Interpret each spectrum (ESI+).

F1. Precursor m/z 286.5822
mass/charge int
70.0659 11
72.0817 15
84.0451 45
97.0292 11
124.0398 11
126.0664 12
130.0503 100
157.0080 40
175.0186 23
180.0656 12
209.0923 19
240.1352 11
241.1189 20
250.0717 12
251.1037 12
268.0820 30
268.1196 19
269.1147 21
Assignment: Small ions: 84.0451 C4H6NO+, 70.0659 C4H8N+. Possible markers: 84.0451 (glutamate or glutamine fragment). Observed at 2.9 min.

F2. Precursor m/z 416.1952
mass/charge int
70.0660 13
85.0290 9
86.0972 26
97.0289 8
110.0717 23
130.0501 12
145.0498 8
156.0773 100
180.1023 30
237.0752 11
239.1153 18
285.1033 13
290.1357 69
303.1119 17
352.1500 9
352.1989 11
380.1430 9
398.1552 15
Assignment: Ion formula probably C17H30N5O5S+. (p = 0.51). Observed at 2.9 min.
Annotated peaks: m/z 70.0660 C4H8N+; m/z 85.0290 C4H5O2+; m/z 86.0972 C5H12N+; m/z 97.0289 C5H5O2+; m/z 110.0717 C5H8N3+; m/z 130.0501 C5H8NO3+; m/z 145.0498 C6H9O4+; m/z 156.0773 C6H10N3O2+; m/z 180.1023 C10H14NO2+; m/z 239.1153 C10H15N4O3+; m/z 285.1033 C11H17N4O3S+; m/z 352.1989 C16H26N5O4+

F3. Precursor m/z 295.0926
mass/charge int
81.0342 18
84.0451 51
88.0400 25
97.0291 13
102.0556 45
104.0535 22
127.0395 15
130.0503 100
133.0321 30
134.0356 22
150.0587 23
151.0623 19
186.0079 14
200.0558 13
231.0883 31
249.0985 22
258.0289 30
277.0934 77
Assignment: Small ions: 151.0623 C6H7N4O+, 130.0503 C5H8NO3+, 127.0395 C6H7O3+, 102.0556 C4H8NO2+, 97.0291 C5H5O2+, 88.0400 C3H6NO2+, 84.0451 C4H6NO+, 81.0342 C5H5O+. Possible markers: 84.0451 (glutamate or glutamine fragment). Observed at 2.9 min.

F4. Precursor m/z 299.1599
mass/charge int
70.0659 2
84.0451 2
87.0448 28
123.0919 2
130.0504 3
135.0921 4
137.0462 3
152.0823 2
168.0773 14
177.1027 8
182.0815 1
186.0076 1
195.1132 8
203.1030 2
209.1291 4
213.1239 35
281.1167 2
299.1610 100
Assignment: Ion formula probably C14H23N2O5+. (p = 0.72). Observed at 2.9 min.
Annotated peaks: m/z 70.0659 C4H8N+; m/z 84.0451 C4H6NO+; m/z 87.0448 C4H7O2+; m/z 123.0919 C7H11N2+; m/z 130.0504 C5H8NO3+; m/z 135.0921 C8H11N2+; m/z 177.1027 C10H13N2O+; m/z 182.0815 C9H12NO3+; m/z 195.1132 C10H15N2O2+; m/z 203.1030 C8H15N2O4+; m/z 209.1291 C11H17N2O2+; m/z 213.1239 C10H17N2O3+; m/z 299.1610 C14H23N2O5+ (precursor)

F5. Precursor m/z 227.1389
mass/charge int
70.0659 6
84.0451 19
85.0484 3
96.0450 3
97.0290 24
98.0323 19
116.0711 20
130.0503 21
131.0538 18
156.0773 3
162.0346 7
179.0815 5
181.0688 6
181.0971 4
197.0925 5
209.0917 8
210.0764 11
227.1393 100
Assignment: Ion formula probably C11H19N2O3+. This ion alone may not settle the call. (p = 0.74). Observed at 2.9 min.
Annotated peaks: m/z 70.0659 C4H8N+; m/z 84.0451 C4H6NO+; m/z 96.0450 C5H6NO+; m/z 97.0290 C5H5O2+; m/z 116.0711 C5H10NO2+; m/z 130.0503 C5H8NO3+; m/z 179.0815 C9H11N2O2+; m/z 181.0971 C9H13N2O2+; m/z 197.0925 C9H13N2O3+; m/z 227.1393 C11H19N2O3+ (precursor)

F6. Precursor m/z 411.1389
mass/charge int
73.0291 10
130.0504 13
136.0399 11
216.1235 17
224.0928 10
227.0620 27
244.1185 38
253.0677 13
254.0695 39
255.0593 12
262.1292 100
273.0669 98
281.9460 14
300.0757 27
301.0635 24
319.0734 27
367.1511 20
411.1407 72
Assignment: Losses from the precursor: CO2 to 367.1511. Small ions: 130.0504 C5H8NO3+, 73.0291 C3H5O2+. Observed at 2.9 min.

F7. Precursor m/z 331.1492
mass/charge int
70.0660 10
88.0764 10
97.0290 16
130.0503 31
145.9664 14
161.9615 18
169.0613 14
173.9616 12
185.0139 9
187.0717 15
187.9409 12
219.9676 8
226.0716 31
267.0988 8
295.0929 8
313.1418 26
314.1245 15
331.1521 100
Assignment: Losses from the precursor: NH3 to 314.1245. Ranked ion formulas (unconfirmed): C14H23N2O7+ 0.90. The first would be C14H22N2O7 as [M+H]+. Under C14H23N2O7+: main product ions: 314.1245 C14H20NO7+, 313.1418 C14H21N2O6+, 267.0988 C12H15N2O5+, 226.0716 C10H12NO5+, 187.0717 C7H11N2O4+, 169.0613 C7H9N2O3+, 130.0503 C5H8NO3+, 97.0290 C5H5O2+, 88.0764 C4H10NO+, 70.0660 C4H8N+. Observed at 2.9 min.

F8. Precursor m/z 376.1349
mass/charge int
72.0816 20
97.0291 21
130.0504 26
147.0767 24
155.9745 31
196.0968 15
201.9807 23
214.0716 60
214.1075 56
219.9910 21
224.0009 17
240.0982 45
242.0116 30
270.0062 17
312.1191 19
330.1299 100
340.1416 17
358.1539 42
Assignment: Ion formula probably C14H22N3O9+. (p = 0.66). Observed at 2.9 min.
Annotated peaks: m/z 72.0816 C4H10N+; m/z 97.0291 C5H5O2+; m/z 130.0504 C5H8NO3+; m/z 147.0767 C5H11N2O3+; m/z 196.0968 C10H14NO3+; m/z 214.0716 C9H12NO5+; m/z 214.1075 C10H16NO4+; m/z 240.0982 C10H14N3O4+; m/z 330.1299 C13H20N3O7+
Chance of each structure for C14H23N3O10 [M+H-H2O]+: Pentetic acid, O=C(O)CN(CCN(CC(=O)O)CC(=O)O)CCN(CC(=O)O)CC(=O)O: 30%; none of these: 70%

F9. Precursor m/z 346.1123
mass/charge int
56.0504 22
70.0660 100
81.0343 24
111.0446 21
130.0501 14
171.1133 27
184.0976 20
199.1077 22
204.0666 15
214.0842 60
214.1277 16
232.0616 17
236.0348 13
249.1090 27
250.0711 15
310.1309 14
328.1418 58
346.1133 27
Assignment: Small ions: 171.1133 C8H15N2O2+, 130.0501 C5H8NO3+, 111.0446 C6H7O2+, 81.0343 C5H5O+, 70.0660 C4H8N+. Possible markers: 70.0660 (proline immonium). Observed at 2.9 min.

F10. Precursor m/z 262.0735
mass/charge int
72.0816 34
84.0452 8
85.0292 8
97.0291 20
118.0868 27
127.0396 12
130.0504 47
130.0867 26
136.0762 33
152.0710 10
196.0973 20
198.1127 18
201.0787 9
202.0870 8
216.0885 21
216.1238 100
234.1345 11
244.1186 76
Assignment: Small ions: 152.0710 C8H10NO2+, 136.0762 C8H10NO+, 130.0867 C6H12NO2+, 130.0504 C5H8NO3+, 127.0396 C6H7O3+, 118.0868 C5H12NO2+, 97.0291 C5H5O2+, 85.0292 C4H5O2+, 84.0452 C4H6NO+, 72.0816 C4H10N+. Possible markers: 136.0762 (tyrosine immonium). Observed at 2.9 min.

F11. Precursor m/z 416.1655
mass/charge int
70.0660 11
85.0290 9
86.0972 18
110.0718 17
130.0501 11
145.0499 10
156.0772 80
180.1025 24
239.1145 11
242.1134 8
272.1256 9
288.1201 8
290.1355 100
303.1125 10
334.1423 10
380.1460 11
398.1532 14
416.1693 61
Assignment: Ion formula probably C17H26N3O9+. (p = 0.72). Observed at 2.9 min.
Annotated peaks: m/z 70.0660 C4H8N+; m/z 85.0290 C4H5O2+; m/z 86.0972 C5H12N+; m/z 110.0718 C5H8N3+; m/z 130.0501 C5H8NO3+; m/z 145.0499 C6H9O4+; m/z 156.0772 C6H10N3O2+; m/z 180.1025 C10H14NO2+; m/z 239.1145 C9H19O7+; m/z 272.1256 C11H18N3O5+; m/z 288.1201 C11H18N3O6+; m/z 290.1355 C11H20N3O6+; m/z 303.1125 C16H17NO5+•; m/z 334.1423 C16H20N3O5+; m/z 380.1460 C17H22N3O7+; m/z 416.1693 C17H26N3O9+ (precursor)

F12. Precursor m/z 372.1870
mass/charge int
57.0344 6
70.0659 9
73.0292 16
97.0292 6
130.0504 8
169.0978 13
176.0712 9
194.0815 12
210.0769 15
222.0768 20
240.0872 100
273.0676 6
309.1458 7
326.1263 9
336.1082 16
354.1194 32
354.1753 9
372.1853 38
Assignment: Ion C15H26N5O6+, likely [M+H]+ of C15H25N5O6; structure open. A better scan would help confirm this. (p = 0.73). Observed at 2.9 min.
Annotated peaks: m/z 57.0344 C3H5O+; m/z 70.0659 C4H8N+; m/z 73.0292 C3H5O2+; m/z 97.0292 C5H5O2+; m/z 130.0504 C5H8NO3+; m/z 169.0978 C8H13N2O2+; m/z 176.0712 C10H10NO2+; m/z 194.0815 C10H12NO3+; m/z 210.0769 C10H12NO4+; m/z 222.0768 C11H12NO4+; m/z 240.0872 C11H14NO5+; m/z 372.1853 C15H26N5O6+ (precursor)
Chance of each structure for C15H25N5O6 [M+H]+: CC(NC(=O)C1CCCN1)C(=O)NCC(=O)NC(CCC(N)=O)C(=O)O (in silico): 14%; Pro-Gln-Gln, NC(=O)CCC(NC(=O)C(CCC(N)=O)NC(=O)C1CCCN1)C(=O)O: 4%; none of these: 82%

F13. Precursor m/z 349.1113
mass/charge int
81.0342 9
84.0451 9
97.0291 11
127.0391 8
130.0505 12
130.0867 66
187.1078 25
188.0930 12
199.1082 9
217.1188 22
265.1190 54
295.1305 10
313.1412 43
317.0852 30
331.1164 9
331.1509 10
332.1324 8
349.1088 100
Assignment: Small ions: 130.0867 C6H12NO2+, 130.0505 C5H8NO3+, 97.0291 C5H5O2+, 84.0451 C4H6NO+, 81.0342 C5H5O+. Observed at 2.9 min.

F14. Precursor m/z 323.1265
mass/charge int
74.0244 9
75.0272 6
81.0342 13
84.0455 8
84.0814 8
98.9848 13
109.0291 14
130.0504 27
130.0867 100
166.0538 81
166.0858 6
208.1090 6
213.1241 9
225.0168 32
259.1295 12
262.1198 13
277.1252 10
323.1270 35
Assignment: Small ions: 130.0867 C6H12NO2+, 130.0504 C5H8NO3+, 109.0291 C6H5O2+, 84.0814 C5H10N+, 81.0342 C5H5O+, 74.0244 C2H4NO2+. Observed at 2.9 min.

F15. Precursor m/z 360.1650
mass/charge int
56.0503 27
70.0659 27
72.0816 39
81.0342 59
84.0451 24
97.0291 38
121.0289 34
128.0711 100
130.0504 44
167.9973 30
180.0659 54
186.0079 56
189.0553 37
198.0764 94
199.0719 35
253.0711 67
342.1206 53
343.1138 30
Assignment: Ion formula probably C16H26NO8+. (p = 0.81). Observed at 2.9 min.
Annotated peaks: m/z 56.0503 C3H6N+; m/z 70.0659 C4H8N+; m/z 72.0816 C4H10N+; m/z 81.0342 C5H5O+; m/z 84.0451 C4H6NO+; m/z 97.0291 C5H5O2+; m/z 121.0289 C7H5O2+; m/z 128.0711 C6H10NO2+; m/z 130.0504 C5H8NO3+; m/z 180.0659 C9H10NO3+; m/z 189.0553 C11H9O3+; m/z 198.0764 C9H12NO4+

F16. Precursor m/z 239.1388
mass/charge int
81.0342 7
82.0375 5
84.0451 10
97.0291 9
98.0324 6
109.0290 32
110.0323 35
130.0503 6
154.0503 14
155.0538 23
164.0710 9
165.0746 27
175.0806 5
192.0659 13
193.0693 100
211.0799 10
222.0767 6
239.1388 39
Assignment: Ion formula probably C12H19N2O3+. This spectrum alone may not be enough to confirm it. Observed at 2.9 min.

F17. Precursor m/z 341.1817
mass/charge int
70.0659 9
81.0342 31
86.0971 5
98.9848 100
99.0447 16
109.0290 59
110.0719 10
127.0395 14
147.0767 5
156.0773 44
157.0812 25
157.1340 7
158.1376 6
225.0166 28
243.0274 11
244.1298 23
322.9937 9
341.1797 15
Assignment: Small ions: 157.1340 C8H17N2O+, 156.0773 C6H10N3O2+, 127.0395 C6H7O3+, 110.0719 C5H8N3+, 109.0290 C6H5O2+, 99.0447 C5H7O2+, 81.0342 C5H5O+, 70.0659 C4H8N+. Observed at 2.9 min.

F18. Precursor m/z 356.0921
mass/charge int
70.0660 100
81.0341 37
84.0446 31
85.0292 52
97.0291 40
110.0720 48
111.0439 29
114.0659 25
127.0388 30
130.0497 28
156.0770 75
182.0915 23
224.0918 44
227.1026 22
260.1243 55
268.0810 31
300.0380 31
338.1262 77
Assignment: Small ions: 156.0770 C6H10N3O2+, 110.0720 C5H8N3+, 97.0291 C5H5O2+, 85.0292 C4H5O2+, 84.0446 C4H6NO+, 81.0341 C5H5O+, 70.0660 C4H8N+. Possible markers: 110.0720 (histidine immonium), 84.0446 (glutamate or glutamine fragment), 70.0660 (proline immonium). Observed at 2.9 min.

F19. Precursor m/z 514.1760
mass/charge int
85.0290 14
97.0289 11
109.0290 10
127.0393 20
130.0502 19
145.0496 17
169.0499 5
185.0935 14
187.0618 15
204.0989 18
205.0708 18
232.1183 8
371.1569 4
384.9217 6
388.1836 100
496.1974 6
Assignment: Ion formula probably C19H32NO15+. Observed at 2.9 min.

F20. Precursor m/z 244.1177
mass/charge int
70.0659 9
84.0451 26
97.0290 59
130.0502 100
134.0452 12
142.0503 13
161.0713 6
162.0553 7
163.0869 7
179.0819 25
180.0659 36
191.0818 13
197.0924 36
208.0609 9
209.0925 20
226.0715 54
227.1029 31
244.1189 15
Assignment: Ion C11H18NO5+, likely [M+H]+ of C11H17NO5; structure open. (p = 0.72). Observed at 2.9 min.
Annotated peaks: m/z 70.0659 C4H8N+; m/z 84.0451 C4H6NO+; m/z 97.0290 C5H5O2+; m/z 130.0502 C5H8NO3+; m/z 134.0452 C4H8NO4+; m/z 142.0503 C6H8NO3+; m/z 162.0553 C9H8NO2+; m/z 180.0659 C9H10NO3+; m/z 244.1189 C11H18NO5+ (precursor)

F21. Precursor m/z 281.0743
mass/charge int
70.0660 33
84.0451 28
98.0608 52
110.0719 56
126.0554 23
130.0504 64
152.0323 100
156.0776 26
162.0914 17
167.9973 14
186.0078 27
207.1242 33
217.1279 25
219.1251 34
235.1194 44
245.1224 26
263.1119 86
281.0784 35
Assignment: Ion formula probably C10H14N2NaO6+. Observed at 2.9 min.

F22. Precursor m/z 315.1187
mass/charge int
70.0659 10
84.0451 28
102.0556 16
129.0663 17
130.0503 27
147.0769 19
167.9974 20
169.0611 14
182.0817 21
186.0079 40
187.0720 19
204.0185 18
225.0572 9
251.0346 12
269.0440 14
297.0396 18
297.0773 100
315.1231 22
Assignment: Losses from the precursor: C6H10O4 to 169.0611. Small ions: 169.0611 C7H9N2O3+, 147.0769 C5H11N2O3+, 130.0503 C5H8NO3+, 129.0663 C5H9N2O2+, 102.0556 C4H8NO2+, 84.0451 C4H6NO+, 70.0659 C4H8N+. Possible markers: 84.0451 (glutamate or glutamine fragment). Observed at 2.9 min.

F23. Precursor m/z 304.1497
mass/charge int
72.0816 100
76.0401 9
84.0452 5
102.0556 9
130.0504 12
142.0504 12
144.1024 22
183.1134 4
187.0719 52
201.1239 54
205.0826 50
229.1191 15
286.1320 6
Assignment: Tentatively Val-Glu-Gly, CC(C)C(N)C(=O)NC(CCC(=O)O)C(=O)NCC(=O)O or a related isomer (C12H21N3O6, [M+H]+). (p = 0.65). Observed at 2.9 min.
Annotated peaks: m/z 72.0816 C4H10N+; m/z 76.0401 C2H6NO2+; m/z 84.0452 C4H6NO+; m/z 102.0556 C4H8NO2+; m/z 130.0504 C5H8NO3+; m/z 142.0504 C6H8NO3+; m/z 144.1024 C7H14NO2+; m/z 183.1134 C9H15N2O2+; m/z 187.0719 C7H11N2O4+; m/z 201.1239 C9H17N2O3+; m/z 205.0826 C7H13N2O5+; m/z 229.1191 C10H17N2O4+
Chance of each structure for C12H21N3O6 [M+H]+: Val-Glu-Gly, CC(C)C(N)C(=O)NC(CCC(=O)O)C(=O)NCC(=O)O: 65%; none of these: 35%

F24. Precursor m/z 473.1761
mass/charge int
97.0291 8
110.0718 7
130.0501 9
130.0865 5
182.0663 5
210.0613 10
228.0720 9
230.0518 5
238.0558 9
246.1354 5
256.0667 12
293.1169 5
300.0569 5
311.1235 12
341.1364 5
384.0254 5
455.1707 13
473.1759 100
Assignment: Losses from the precursor: C5H8O4 to 341.1364. Small ions: 130.0865 C6H12NO2+, 130.0501 C5H8NO3+, 110.0718 C5H8N3+, 97.0291 C5H5O2+. Possible markers: 110.0718 (histidine immonium). Observed at 2.9 min.

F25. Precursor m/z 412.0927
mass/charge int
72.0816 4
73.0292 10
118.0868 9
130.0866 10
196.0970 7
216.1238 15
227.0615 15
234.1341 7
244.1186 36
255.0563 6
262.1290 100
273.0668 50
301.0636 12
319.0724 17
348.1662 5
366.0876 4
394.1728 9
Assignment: Small ions: 130.0866 C6H12NO2+, 118.0868 C5H12NO2+, 73.0292 C3H5O2+. Observed at 2.9 min.

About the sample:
Source given for the study: cereal vinegar sediment (food)
Instrument: Q Exactive HF-X
Method: positive mode, HSS T3, Q Exactive HF-X
Material: cereal vinegar sediment
Extract: 80% methanol
Project: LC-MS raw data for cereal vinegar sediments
Tags: cereal vinegar sediment, LC-MS
MassIVE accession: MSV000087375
